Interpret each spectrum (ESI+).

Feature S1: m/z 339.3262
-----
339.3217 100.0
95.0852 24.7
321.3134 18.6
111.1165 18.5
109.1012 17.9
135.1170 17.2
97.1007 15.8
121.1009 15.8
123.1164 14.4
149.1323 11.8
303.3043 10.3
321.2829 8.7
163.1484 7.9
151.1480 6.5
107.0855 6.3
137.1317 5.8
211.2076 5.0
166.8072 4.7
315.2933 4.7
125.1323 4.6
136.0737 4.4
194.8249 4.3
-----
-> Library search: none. No confident formula. Precursor loses 2 H2O to 303.3043. Low-mass fragments fit 151.1480 C11H19+, 137.1317 C10H17+, 135.1170 C10H15+, 125.1323 C9H17+, 123.1164 C9H15+, 121.1009 C9H13+, 111.1165 C8H15+, 109.1012 C8H13+, 107.0855 C8H11+, 97.1007 C7H13+, 95.0852 C7H11+. It comes off at 32.6 min.

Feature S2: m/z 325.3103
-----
325.3088 100.0 C21H41O2+ (precursor)
307.2993 36.9 C21H39O+ loss of H2O
95.0852 9.5 C7H11+
109.1011 9.5 C8H13+
97.1009 6.0 C7H13+
289.2896 5.3 C21H37+ loss of 2 H2O
123.1169 4.9 C9H15+
135.1170 4.9 C10H15+ loss of C11H26O2
121.1010 4.5 C9H13+
111.1167 4.3 C8H15+
137.1327 4.2 C10H17+ loss of C11H24O2
149.1326 3.1 C11H17+ loss of C10H24O2
139.1116 2.7 C9H15O+ loss of C12H26O
163.1479 2.5 C12H19+ loss of C9H22O2
125.0961 2.5 C8H13O+
153.1277 2.4 C10H17O+ loss of C11H24O
177.1630 2.3 C13H21+ loss of C8H20O2
205.1945 2.2
265.9893 2.2
107.0856 2.1 C8H11+
111.0808 2.1 C7H11O+
266.9877 1.8
-----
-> C21H41O2+; most likely C21H40O2 as [M+H]+. No structure assigned. Likely class: Fatty Acyls. It comes off at 33.0 min.

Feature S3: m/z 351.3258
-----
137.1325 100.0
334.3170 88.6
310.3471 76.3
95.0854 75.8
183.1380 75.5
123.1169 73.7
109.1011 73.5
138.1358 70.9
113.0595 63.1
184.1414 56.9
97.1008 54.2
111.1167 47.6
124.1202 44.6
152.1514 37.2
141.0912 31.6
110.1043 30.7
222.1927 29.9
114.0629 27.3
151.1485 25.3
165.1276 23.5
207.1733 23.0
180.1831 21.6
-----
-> Composition C23H43O2+; not identified further. A better scan would help confirm this. It comes off at 33.2 min.

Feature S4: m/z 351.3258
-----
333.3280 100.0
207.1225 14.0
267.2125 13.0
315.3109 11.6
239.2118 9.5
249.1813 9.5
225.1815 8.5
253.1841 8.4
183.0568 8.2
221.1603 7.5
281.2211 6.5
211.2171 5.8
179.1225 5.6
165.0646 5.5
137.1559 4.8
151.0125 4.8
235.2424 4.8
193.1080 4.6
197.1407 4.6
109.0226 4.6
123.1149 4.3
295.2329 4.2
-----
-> Composition C23H43O2+; not identified further. A better scan would help confirm this. Some main peaks are unassigned, so the spectrum may be mixed. It comes off at 33.3 min.

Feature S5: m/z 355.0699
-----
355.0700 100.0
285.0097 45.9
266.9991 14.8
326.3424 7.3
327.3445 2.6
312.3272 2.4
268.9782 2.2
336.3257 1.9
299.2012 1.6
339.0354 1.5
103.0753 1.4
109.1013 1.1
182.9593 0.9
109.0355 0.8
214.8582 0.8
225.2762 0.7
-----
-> Likely siloxane background ion. It comes off at 33.6 min.

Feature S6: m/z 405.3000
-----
149.0235 100.0 C8H5O3+
123.1163 12.2 C9H15+
387.3360 11.3
109.1013 11.1 C8H13+
137.0953 8.1 C9H13O+
111.0051 7.5
97.1016 7.0 C7H13+
347.3282 6.3
378.0334 5.5
149.0626 5.2
137.8818 5.0
317.2536 4.7
-----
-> Tentative composition C25H41O4+. A better scan would help confirm this. It comes off at 33.7 min.

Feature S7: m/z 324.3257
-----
324.3260 100.0 C21H42NO+ (precursor)
282.3156 6.9 C19H40N+ loss of C2H2O
97.1006 3.3 C7H13+
111.1166 2.6 C8H15+
268.1701 1.9
289.2909 1.8
95.0849 1.8 C7H11+
109.1010 1.7 C8H13+
265.9881 1.4
121.1014 1.4 C9H13+
135.1171 1.4 C10H15+ loss of C11H27NO
223.9785 1.3
212.1068 1.2
100.0760 1.2 C5H10NO+
114.0915 1.2 C6H12NO+
123.1164 1.2 C9H15+
222.9760 1.1
128.1059 1.1
177.1638 1.1 C13H21+ loss of C8H21NO
111.0803 1.0 C7H11O+
139.1101 0.9
128.9537 0.9
-----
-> Probably FA 21:1 amide, C21H41NO, as [M+H]+. It comes off at 33.7 min.

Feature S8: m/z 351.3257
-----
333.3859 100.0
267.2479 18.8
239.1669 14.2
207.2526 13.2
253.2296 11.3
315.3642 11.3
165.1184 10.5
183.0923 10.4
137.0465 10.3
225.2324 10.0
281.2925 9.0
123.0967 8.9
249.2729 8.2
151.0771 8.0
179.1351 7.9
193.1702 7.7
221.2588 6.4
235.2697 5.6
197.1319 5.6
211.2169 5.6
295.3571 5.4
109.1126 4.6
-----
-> Composition C23H43O2+; not identified further. A better scan would help confirm this. Some main peaks are unassigned, so the spectrum may be mixed. It comes off at 34.4 min.

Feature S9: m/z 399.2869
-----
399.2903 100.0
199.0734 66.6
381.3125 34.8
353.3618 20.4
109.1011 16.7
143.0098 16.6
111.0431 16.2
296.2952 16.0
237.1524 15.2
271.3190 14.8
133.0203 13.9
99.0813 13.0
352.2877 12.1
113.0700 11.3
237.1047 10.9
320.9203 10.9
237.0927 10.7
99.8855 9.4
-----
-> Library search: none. No confident formula. Low-mass fragments fit 109.1011 C8H13+, 99.0813 C6H11O+. It comes off at 34.5 min.

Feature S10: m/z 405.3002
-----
149.0234 100.0 C8H5O3+
109.1009 5.5 C8H13+
387.3277 4.8
149.0595 4.6 C9H9O2+
123.1177 4.4 C9H15+
135.1177 4.4 C10H15+
128.9534 4.1
354.4247 3.9
175.1480 3.3
209.1596 3.0
276.0081 2.9
196.8698 2.8
101.1325 2.8
171.1644 2.7
95.9756 2.7
267.0278 2.6
392.1813 2.6
-----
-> Tentative composition C25H41O4+. Likely class: Benzene and substituted derivatives. A better scan would help confirm this. It comes off at 34.7 min.

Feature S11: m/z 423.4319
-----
423.4308 100.0 C27H55N2O+ (precursor)
99.0915 75.7 C5H11N2+
140.1434 64.5 C9H18N+
123.1168 17.9 C9H15+
155.1544 12.2 C9H19N2+
98.0962 7.3 C6H12N+
350.3417 5.8 C23H44NO+ loss of C4H11N
140.1079 3.6 C8H14NO+
109.1010 3.5 C8H13+
112.0755 3.5 C6H10NO+
137.1323 3.3 C10H17+
169.1339 3.2 C9H17N2O+
284.2950 3.0 C18H38NO+ loss of C9H17N
183.1493 3.0
111.1165 2.8
95.0852 2.8
97.1009 2.7
124.1120 2.4
348.3616 2.0
381.2679 1.9
367.2756 1.8
405.3743 1.7
-----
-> [M+H]+ of C27H54N2O; a weak lead is N-(2,2,6,6-tetramethylpiperidin-4-yl)octadecanamide, CCCCCCCCCCCCCCCCCC(=O)NC1CC(C)(C)NC(C)(C)C1 or something close to it. It comes off at 34.7 min.
Chance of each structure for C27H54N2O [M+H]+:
N-(2,2,6,6-tetramethylpiperidin-4-yl)octadecanamide, CCCCCCCCCCCCCCCCCC(=O)NC1CC(C)(C)NC(C)(C)C1 65%
something else 35%

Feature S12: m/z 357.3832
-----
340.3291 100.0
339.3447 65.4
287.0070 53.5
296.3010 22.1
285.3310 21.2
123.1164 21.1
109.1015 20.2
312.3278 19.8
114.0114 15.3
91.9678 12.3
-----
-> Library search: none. No confident formula. Low-mass fragments fit 123.1164 C9H15+, 109.1015 C8H13+. It comes off at 34.8 min.

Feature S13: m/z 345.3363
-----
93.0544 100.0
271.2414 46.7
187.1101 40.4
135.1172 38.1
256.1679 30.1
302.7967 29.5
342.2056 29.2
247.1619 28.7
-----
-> Tentatively the lipid MG O-18:0 (C21H44O3, [M+H]+). It comes off at 35.5 min.

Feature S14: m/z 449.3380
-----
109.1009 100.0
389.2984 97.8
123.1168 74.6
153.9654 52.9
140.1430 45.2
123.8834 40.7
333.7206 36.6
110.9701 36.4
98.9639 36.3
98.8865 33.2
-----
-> Tentative composition C26H45N2O4+. A better scan would help confirm this. It comes off at 35.8 min.

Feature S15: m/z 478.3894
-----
300.3263 100.0 C19H42NO+ loss of C10H10O3
179.1070 14.5 C11H15O2+
102.1276 9.5 C6H16N+
156.1384 5.6 C9H18NO+
459.1720 5.3
274.1553 4.9
151.1461 4.6
165.2082 3.8
334.9978 3.7
383.0826 3.4
92.1036 3.3
-----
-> Tentative composition C29H52NO4+. It comes off at 35.9 min.

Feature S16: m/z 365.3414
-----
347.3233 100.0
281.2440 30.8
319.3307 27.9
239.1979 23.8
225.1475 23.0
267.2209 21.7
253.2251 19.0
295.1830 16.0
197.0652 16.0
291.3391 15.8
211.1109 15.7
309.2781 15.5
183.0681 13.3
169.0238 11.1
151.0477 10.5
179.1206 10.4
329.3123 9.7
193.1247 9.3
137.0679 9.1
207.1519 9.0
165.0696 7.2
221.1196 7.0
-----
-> Composition C24H45O2+; not identified further. A better scan would help confirm this. Some main peaks are unassigned, so the spectrum may be mixed. It comes off at 36.0 min.

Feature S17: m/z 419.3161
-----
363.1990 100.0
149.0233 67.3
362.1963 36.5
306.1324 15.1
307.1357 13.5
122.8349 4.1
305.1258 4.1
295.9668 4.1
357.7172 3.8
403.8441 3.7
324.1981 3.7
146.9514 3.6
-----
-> Composition C26H43O4+; not identified further. A better scan would help confirm this. Some main peaks are unassigned, so the spectrum may be mixed. It comes off at 36.2 min.

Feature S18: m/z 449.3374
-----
123.1169 100.0 C9H15+
109.1011 91.4 C8H13+
137.1330 40.0 C10H17+
95.0854 38.7 C7H11+
316.0612 33.1
149.8232 32.2
162.1141 30.8
199.9665 29.7
440.9527 28.9
129.0250 28.6
186.8643 28.4
391.8047 26.3
-----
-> Tentative composition C26H45N2O4+. It comes off at 36.8 min.

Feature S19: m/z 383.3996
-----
298.3100 100.0 C19H40NO+ loss of C5H11N
366.3720 99.6 C24H48NO+ loss of NH3
328.3575 63.8 C21H46NO+ loss of C3H5N
354.3754 26.9
338.3400 18.1 C22H44NO+ loss of C2H7N
324.3596 13.9
323.3319 13.7 C22H43O+ loss of C2H8N2
103.0749 12.5
114.0539 12.2
286.3387 9.7
200.8457 9.5
202.1885 9.3
377.9765 9.3
278.8852 9.0
246.0025 8.7
-----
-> C24H51N2O+; most likely C24H50N2O as [M+H]+. No structure assigned. It comes off at 37.3 min.
Chance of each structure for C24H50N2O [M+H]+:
CCCCCCCCCCCCCCCCCCNCCCCNC(C)=O 11%
CCCCCCCCCCCCCCCCCCC(=O)NCCCCCN (in silico) 7%
N-(2-aminoethyl)docosanamide, CCCCCCCCCCCCCCCCCCCCCC(=O)NCCN 4%
something else 78%

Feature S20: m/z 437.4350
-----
109.1011 100.0 C8H13+
123.1168 62.8 C9H15+
97.1009 57.7 C7H13+
95.0853 56.7 C7H11+
111.1168 48.7 C8H15+
151.1482 43.7 C11H19+
110.1044 42.8
137.1324 40.1 C10H17+
124.1201 23.5
112.1200 22.2
152.1517 22.0
125.1324 19.8 C9H17+
138.1357 19.7
98.1042 16.3
96.0886 14.9
149.1326 14.4 C11H17+
165.1637 11.0 C12H21+
127.1122 10.4 C8H15O+
192.1829 10.2
191.1796 9.3 C14H23+
166.1679 8.5
121.1009 8.2 C9H13+
-----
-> Tentative composition C29H57O2+. It comes off at 37.5 min.

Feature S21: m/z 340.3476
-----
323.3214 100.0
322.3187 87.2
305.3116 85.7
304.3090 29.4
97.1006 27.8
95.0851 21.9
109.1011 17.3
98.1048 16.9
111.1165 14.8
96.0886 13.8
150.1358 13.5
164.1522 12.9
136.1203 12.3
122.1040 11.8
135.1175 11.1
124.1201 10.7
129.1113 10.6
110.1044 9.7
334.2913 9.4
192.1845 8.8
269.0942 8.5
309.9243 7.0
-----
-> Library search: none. No confident formula. Precursor loses NH3 to 323.3214, H2O + NH3 to 305.3116. Low-mass fragments fit 135.1175 C10H15+, 111.1165 C8H15+, 109.1011 C8H13+, 97.1006 C7H13+, 95.0851 C7H11+. It comes off at 37.6 min.

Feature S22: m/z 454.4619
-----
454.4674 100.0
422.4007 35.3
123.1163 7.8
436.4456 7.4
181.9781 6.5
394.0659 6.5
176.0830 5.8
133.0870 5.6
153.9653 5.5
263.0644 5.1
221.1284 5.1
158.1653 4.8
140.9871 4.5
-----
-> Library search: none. No confident formula. Low-mass fragments fit 158.1653 C8H20N3+, 123.1163 C9H15+. It comes off at 37.6 min.

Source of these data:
Source: Homo sapiens
Acquired on: LTQ Orbitrap Velos
Sample: method: lipidomics LC-MS/MS, positive mode, HSS T3, LTQ Orbitrap Velos; time: 48 h; material: primary lung fibroblasts; treatment: mock infection (no virus)
Title: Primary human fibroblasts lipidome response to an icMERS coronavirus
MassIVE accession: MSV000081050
